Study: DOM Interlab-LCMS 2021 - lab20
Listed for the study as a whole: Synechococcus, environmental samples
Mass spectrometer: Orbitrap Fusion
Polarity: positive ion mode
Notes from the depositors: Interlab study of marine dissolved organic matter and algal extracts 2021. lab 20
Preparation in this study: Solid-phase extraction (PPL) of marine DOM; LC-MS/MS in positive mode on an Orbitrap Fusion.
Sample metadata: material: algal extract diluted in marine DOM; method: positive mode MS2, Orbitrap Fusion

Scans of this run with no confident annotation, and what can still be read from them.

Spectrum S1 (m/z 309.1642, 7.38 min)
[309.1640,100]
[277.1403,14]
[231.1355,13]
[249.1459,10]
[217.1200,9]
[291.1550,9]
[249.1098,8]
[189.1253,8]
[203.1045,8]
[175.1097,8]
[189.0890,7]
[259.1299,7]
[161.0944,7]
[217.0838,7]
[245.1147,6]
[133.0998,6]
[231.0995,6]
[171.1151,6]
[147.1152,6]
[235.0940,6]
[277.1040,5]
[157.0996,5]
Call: Ion C15H26NaO5+, likely [M+Na]+ of C15H26O5; structure open. This ion alone may not settle the call.
Peaks:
  309.1640 precursor
  249.1459 C15H21O3+ loss of H5NaO2
  231.1355 C15H19O2+ loss of H7NaO3
  217.1200 C14H17O2+ loss of CH9NaO3
  203.1045 C13H15O2+
  189.1253 C13H17O+
  189.0890 C12H13O2+
  175.1097 C12H15O+
  171.1151 C13H15+
  161.0944 C11H13O+
  157.0996 C12H13+
  147.1152 C11H15+
  133.0998 C10H13+

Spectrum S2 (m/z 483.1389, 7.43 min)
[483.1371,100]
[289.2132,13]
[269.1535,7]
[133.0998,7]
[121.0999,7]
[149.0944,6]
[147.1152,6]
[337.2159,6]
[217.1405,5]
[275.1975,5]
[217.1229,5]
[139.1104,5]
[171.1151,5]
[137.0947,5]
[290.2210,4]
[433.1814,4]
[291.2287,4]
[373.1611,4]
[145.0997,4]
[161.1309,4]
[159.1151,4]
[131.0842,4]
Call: By mass alone: 171.1151 C13H15+, 161.1309 C12H17+, 159.1151 C12H15+, 149.0944 C10H13O+, 147.1152 C11H15+, 145.0997 C11H13+, 139.1104 C9H15O+, 137.0947 C9H13O+, 133.0998 C10H13+, 131.0842 C10H11+, 121.0999 C9H13+.

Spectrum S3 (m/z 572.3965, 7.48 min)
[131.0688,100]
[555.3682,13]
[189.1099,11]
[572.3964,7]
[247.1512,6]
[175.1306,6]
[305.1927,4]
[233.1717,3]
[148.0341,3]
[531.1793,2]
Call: Ion C27H58NO11+, likely [M+NH4]+ of C27H54O11; structure open.
Structure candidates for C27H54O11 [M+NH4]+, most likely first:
  0.11 CC(O)COC(C)COC(C)COC(C)COC(C)COC(C)COC(C)COC(C)COC(C)C(=O)O (in silico)
  0.05 CC(O)COC(C)COC(C)COC(C)COC(C)COC(C)COC(C)COC(C)COCCC(=O)O
  0.03 CC(O)COC(C)COC(C)COC(C)C(=O)OC(C)COC(C)COC(C)COC(C)COC(C)CO
  0.81 other
Peaks:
  572.3964 precursor
  555.3682 C27H55O11+ loss of NH3
  305.1927 C15H29O6+
  247.1512 C12H23O5+
  189.1099 C9H17O4+
  175.1306 C9H19O3+
  131.0688 C6H11O3+

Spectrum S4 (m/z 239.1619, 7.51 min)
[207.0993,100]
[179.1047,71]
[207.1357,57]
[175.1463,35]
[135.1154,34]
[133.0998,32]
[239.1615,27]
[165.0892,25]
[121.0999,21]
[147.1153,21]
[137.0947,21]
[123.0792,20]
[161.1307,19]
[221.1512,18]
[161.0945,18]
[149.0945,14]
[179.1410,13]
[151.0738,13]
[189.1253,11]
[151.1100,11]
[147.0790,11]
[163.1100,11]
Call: Ion formula C14H23O3+; adduct and structure open.
Peaks:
  239.1615 precursor
  221.1512 C14H21O2+ loss of H2O
  207.1357 C13H19O2+ loss of CH4O
  189.1253 C13H17O+ loss of CH6O2
  179.1410 C12H19O+ loss of C2H4O2
  179.1047 C11H15O2+ loss of C3H8O
  175.1463 C13H19+ loss of CH2O2 + H2O
  165.0892 C10H13O2+ loss of C4H10O
  163.1100 C11H15O+ loss of C3H8O2
  161.1307 C12H17+ loss of C2H6O3
  161.0945 C11H13O+ loss of C3H10O2
  151.1100 C10H15O+ loss of C4H8O2
  151.0738 C9H11O2+ loss of C5H12O
  149.0945 C10H13O+ loss of C4H10O2
  147.1153 C11H15+ loss of C3H8O3
  137.0947 C9H13O+
  135.1154 C10H15+
  133.0998 C10H13+
  123.0792 C8H11O+
  121.0999 C9H13+

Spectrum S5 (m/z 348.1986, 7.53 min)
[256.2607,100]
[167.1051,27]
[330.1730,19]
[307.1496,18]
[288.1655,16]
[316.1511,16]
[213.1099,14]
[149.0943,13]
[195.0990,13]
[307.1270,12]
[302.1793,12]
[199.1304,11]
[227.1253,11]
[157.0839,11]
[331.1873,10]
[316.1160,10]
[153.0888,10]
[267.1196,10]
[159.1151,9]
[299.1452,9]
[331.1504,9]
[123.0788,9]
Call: By mass alone: 167.1051 C10H15O2+, 159.1151 C12H15+, 157.0839 C8H13O3+, 149.0943 C10H13O+, 123.0788 C8H11O+.

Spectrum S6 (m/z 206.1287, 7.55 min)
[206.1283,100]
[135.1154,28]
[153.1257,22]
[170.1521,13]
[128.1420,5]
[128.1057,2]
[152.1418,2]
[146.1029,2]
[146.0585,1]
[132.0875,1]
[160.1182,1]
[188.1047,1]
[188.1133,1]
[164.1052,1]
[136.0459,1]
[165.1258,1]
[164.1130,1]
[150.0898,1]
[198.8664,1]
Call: Precursor loses HCl to 170.1521. By mass alone: 170.1521 C10H20NO+, 153.1257 C10H17O+, 135.1154 C10H15+, 128.1420 C8H18N+, 128.1057 C7H14NO+.

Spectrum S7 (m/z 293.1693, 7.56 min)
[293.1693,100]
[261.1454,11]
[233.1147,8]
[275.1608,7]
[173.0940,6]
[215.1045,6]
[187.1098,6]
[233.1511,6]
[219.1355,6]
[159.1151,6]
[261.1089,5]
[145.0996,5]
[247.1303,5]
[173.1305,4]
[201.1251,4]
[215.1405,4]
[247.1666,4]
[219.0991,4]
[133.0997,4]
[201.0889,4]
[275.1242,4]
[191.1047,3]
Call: Unknown.

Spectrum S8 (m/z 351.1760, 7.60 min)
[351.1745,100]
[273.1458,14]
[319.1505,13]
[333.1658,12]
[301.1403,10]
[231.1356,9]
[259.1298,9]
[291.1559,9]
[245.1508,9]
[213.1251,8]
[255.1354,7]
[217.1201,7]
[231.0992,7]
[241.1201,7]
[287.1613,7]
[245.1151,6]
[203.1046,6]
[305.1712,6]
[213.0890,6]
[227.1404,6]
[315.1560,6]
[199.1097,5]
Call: Ion C19H27O6+, likely [M+H]+ of C19H26O6; structure open.
Peaks:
  351.1745 precursor
  333.1658 C19H25O5+ loss of H2O
  319.1505 C18H23O5+ loss of CH4O
  315.1560 C19H23O4+ loss of 2 H2O
  305.1712 C18H25O4+ loss of CH2O2
  301.1403 C18H21O4+ loss of CH6O2
  291.1559 C17H23O4+ loss of C2H4O2
  287.1613 C18H23O3+ loss of CH2O2 + H2O
  273.1458 C17H21O3+ loss of C2H6O3
  259.1298 C16H19O3+ loss of C3H8O3
  255.1354 C17H19O2+ loss of C2H8O4
  245.1508 C16H21O2+
  245.1151 C15H17O3+
  241.1201 C16H17O2+
  231.1356 C15H19O2+
  231.0992 C14H15O3+
  227.1404 C16H19O+
  217.1201 C14H17O2+
  213.1251 C15H17O+
  203.1046 C13H15O2+
  199.1097 C14H15O+

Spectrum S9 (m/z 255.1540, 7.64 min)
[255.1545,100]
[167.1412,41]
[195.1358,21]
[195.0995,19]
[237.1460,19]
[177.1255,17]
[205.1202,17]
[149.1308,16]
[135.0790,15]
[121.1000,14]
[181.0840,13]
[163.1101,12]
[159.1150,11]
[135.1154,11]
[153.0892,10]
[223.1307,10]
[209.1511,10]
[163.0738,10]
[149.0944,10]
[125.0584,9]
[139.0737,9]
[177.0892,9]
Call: Not annotated.

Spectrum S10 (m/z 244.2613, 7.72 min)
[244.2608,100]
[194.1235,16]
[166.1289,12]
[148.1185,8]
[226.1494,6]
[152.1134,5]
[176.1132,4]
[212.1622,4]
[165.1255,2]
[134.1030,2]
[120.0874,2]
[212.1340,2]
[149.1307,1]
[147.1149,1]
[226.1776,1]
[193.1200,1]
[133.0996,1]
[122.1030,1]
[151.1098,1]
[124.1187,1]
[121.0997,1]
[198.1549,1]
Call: Best ion formula, uncertain: C15H34NO+. This scan alone may not settle the call.

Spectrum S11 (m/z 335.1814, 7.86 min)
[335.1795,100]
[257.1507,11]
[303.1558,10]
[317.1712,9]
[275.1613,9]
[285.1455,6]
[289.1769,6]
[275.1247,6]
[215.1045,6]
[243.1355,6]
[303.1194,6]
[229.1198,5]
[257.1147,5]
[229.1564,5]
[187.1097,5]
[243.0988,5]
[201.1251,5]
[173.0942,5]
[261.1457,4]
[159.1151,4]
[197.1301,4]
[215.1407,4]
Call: Precursor loses H2O to 317.1712, CH4O to 303.1558, CH2O2 to 289.1769, C2H4O2 to 275.1613. Candidate ion formulas, none certain: C19H27O5+, score 0.87. Under C19H27O5+: fragments: 317.1712 C19H25O4+, 303.1558 C18H23O4+, 289.1769 C18H25O3+, 285.1455 C18H21O3+, 275.1613 C17H23O3+, 275.1247 C16H19O4+, 261.1457 C16H21O3+, 257.1507 C17H21O2+, 257.1147 C16H17O3+, 243.1355 C16H19O2+, 229.1564 C16H21O+, 229.1198 C15H17O2+, 215.1407 C15H19O+, 215.1045 C14H15O2+, 201.1251 C14H17O+, 197.1301 C15H17+, 187.1097 C13H15O+, 173.0942 C12H13O+, 159.1151 C12H15+.

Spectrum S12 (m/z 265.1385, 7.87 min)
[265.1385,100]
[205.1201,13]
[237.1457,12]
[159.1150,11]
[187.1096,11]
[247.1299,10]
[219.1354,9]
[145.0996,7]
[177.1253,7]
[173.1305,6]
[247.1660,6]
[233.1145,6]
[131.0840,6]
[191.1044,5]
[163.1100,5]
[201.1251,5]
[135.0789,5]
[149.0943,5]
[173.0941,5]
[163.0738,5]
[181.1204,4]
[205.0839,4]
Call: Ion C13H22NaO4+, likely [M+Na]+ of C13H22O4; structure open. This ion alone may not settle the call.
Peaks:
  265.1385 precursor
  205.1201 C13H17O2+ loss of H5NaO2
  191.1044 C12H15O2+ loss of CH7NaO2
  187.1096 C13H15O+ loss of H7NaO3
  181.1204 C11H17O2+ loss of C2H5NaO2
  177.1253 C12H17O+ loss of CH5NaO3
  173.1305 C13H17+ loss of H5NaO4
  173.0941 C12H13O+ loss of CH9NaO3
  163.1100 C11H15O+
  163.0738 C10H11O2+
  159.1150 C12H15+
  149.0943 C10H13O+
  145.0996 C11H13+
  135.0789 C9H11O+
  131.0840 C10H11+

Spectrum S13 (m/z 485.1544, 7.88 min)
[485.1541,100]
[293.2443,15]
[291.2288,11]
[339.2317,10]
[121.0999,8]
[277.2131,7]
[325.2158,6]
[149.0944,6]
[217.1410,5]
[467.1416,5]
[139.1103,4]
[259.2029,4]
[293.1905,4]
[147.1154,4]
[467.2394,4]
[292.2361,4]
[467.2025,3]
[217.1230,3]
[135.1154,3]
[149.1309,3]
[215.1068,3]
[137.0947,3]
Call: By mass alone: 149.1309 C11H17+, 149.0944 C10H13O+, 147.1154 C11H15+, 139.1103 C9H15O+, 137.0947 C9H13O+, 135.1154 C10H15+, 121.0999 C9H13+.

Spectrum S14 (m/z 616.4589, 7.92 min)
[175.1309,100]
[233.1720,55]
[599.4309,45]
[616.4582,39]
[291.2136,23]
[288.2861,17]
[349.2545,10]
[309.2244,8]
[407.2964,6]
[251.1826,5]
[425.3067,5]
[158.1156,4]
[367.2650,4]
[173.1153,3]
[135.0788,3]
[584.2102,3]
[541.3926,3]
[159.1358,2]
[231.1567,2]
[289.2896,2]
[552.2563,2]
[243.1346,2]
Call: [M+NH4]+ of C30H62O11; probably PPG (10), CC(O)COC(C)COC(C)COC(C)COC(C)COC(C)COC(C)COC(C)COC(C)COC(C)CO or a near isomer.
Structure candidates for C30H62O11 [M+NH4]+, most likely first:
  0.27 PPG (10), CC(O)COC(C)COC(C)COC(C)COC(C)COC(C)COC(C)COC(C)COC(C)COC(C)CO
  0.73 other
Peaks:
  616.4582 precursor
  599.4309 C30H63O11+ loss of NH3
  425.3067 C21H45O8+
  367.2650 C18H39O7+
  309.2244 C15H33O6+
  291.2136 C15H31O5+
  288.2861 C17H38NO2+
  251.1826 C12H27O5+
  233.1720 C12H25O4+
  175.1309 C9H19O3+
  158.1156 C8H16NO2+

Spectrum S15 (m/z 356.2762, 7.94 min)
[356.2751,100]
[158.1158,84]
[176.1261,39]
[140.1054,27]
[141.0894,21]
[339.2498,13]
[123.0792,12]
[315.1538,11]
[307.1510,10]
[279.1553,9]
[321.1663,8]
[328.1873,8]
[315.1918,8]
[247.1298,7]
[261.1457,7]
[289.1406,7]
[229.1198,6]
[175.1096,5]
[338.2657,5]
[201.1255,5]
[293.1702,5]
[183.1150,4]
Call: Ion C20H38NO4+, likely [M+H]+ of C20H37NO4; structure open.
Peaks:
  356.2751 precursor
  339.2498 C20H35O4+ loss of NH3
  338.2657 C20H36NO3+ loss of H2O
  183.1150 C14H15+
  176.1261 C8H18NO3+
  175.1096 C12H15O+
  158.1158 C8H16NO2+
  141.0894 C8H13O2+
  140.1054 C8H14NO+
  123.0792 C8H11O+

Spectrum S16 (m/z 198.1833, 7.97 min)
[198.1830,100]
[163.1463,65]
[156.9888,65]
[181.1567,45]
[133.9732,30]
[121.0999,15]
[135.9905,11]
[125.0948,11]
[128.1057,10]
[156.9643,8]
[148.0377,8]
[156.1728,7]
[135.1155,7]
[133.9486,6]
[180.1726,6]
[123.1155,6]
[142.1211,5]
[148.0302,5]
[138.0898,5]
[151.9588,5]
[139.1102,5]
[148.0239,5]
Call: Best ion formula, uncertain: C12H24NO+. Possibly formed in the source.
Peaks:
  198.1830 precursor
  181.1567 C12H21O+ loss of NH3
  180.1726 C12H22N+ loss of H2O
  163.1463 C12H19+ loss of H2O + NH3
  156.1728 C10H22N+ loss of C2H2O
  142.1211 C8H16NO+ loss of C4H8
  139.1102 C9H15O+ loss of C3H9N
  135.1155 C10H15+ loss of C2H9NO
  128.1057 C7H14NO+ loss of C5H10
  125.0948 C8H13O+ loss of C4H11N
  123.1155 C9H15+ loss of C3H9NO
  121.0999 C9H13+ loss of C3H11NO

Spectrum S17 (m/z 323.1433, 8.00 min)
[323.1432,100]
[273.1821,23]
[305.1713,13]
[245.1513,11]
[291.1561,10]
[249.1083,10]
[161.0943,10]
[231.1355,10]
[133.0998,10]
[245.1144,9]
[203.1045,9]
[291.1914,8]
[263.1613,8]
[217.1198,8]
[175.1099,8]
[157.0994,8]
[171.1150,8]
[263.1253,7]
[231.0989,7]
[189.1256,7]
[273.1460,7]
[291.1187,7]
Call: Best ion formula, uncertain: C15H24NaO6+. This ion alone may not settle the call.
Peaks:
  323.1432 precursor
  263.1253 C15H19O4+ loss of H5NaO2
  245.1144 C15H17O3+ loss of H7NaO3
  231.1355 C15H19O2+ loss of H5NaO4
  231.0989 C14H15O3+ loss of CH9NaO3
  217.1198 C14H17O2+
  203.1045 C13H15O2+
  189.1256 C13H17O+
  175.1099 C12H15O+
  171.1150 C13H15+
  161.0943 C11H13O+
  157.0994 C12H13+
  133.0998 C10H13+

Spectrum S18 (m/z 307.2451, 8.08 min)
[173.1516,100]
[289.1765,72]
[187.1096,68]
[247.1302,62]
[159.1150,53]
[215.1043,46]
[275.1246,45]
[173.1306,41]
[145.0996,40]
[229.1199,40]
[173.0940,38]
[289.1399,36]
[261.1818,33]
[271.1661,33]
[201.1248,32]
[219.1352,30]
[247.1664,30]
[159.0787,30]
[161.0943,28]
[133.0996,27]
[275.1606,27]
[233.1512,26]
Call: Best ion formula, uncertain: C16H35O5+. The call may need more than this one scan. Some main peaks are unassigned, so the spectrum may be mixed.

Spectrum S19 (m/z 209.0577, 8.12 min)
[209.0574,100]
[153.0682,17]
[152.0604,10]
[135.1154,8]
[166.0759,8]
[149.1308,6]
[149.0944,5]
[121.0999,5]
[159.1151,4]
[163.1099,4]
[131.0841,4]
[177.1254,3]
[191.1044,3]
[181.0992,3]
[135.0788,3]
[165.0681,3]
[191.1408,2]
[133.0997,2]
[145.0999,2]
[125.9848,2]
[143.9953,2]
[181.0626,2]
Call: Best ion formula, uncertain: C14H9O2+.

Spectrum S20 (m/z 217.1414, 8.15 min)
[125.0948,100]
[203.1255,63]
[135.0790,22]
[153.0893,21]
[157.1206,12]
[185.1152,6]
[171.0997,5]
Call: Tentatively Dimethyl azelate, COC(=O)CCCCCCCC(=O)OC (C11H20O4, [M+H]+).
Structure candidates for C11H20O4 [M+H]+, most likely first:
  0.67 Dimethyl azelate, COC(=O)CCCCCCCC(=O)OC
  0.04 10-Methoxy-10-oxodecanoic acid, COC(=O)CCCCCCCCC(=O)O
  0.29 other
Peaks:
  203.1255 C10H19O4+ loss of CH2
  185.1152 C10H17O3+ loss of CH4O
  171.0997 C9H15O3+ loss of C2H6O
  157.1206 C9H17O2+ loss of C2H4O2
  153.0893 C9H13O2+ loss of C2H8O2
  135.0790 C9H11O+ loss of C2H10O3
  125.0948 C8H13O+ loss of C3H8O3

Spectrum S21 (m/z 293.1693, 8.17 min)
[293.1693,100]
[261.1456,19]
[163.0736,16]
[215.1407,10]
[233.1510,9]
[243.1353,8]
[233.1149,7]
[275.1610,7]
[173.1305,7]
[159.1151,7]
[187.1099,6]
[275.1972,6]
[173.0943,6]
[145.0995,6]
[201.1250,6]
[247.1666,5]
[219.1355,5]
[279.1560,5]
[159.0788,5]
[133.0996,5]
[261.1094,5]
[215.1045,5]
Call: No annotation.

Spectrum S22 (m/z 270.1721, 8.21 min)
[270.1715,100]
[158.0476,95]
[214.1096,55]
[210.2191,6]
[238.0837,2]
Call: Ion C12H24N5S+, likely [M+H]+ of C12H23N5S; structure open.
Structure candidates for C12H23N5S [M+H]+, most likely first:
  0.07 CSc1nc(NCC(C)C)nc(NCC(C)C)n1
  0.06 CSc1nc(NC(C)(C)C)nc(NC(C)(C)C)n1
  0.87 other
Peaks:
  270.1715 precursor
  214.1096 C8H16N5S+ loss of C4H8
